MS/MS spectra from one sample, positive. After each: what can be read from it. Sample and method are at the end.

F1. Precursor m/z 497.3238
149.1342, int 22;
354.2509, int 87;
371.2549, int 951 "C22H36NaO3+";
372.2552, int 228;
422.2729, int 54;
497.3245, int 999 "precursor"
Annotation?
Likely formula C29H46O5 ([M+Na]+, ion C29H46NaO5+). This scan alone may not settle the call. It comes off at 663 s.

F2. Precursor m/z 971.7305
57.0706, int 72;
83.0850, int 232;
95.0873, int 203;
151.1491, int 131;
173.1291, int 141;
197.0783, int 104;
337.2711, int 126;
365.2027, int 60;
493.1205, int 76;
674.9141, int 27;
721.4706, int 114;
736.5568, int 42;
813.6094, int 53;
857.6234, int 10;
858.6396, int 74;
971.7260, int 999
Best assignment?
Best ion formula, uncertain: C57H104KO9+. Another ion of the same compound would help confirm this. It comes off at 755 s.

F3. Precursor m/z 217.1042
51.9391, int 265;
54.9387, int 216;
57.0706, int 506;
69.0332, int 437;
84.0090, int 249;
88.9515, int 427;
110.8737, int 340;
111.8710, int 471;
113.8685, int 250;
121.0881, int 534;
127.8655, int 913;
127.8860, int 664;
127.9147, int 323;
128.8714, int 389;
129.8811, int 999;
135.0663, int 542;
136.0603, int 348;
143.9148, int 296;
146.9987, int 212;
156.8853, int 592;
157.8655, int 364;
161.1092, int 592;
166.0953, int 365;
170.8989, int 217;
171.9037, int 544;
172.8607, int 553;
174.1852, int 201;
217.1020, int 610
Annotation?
Fragments with one fitting formula: 57.0706 C4H9+. It comes off at 903 s.

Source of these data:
Sample origin: Tunicata
MS platform: 6545 Q-TOF LC/MS
Study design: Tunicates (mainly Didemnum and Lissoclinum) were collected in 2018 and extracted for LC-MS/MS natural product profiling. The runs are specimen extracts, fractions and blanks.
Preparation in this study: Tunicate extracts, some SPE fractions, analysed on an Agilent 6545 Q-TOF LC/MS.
Material: tunicate
Method: Agilent 6545 Q-TOF LC/MS
Project: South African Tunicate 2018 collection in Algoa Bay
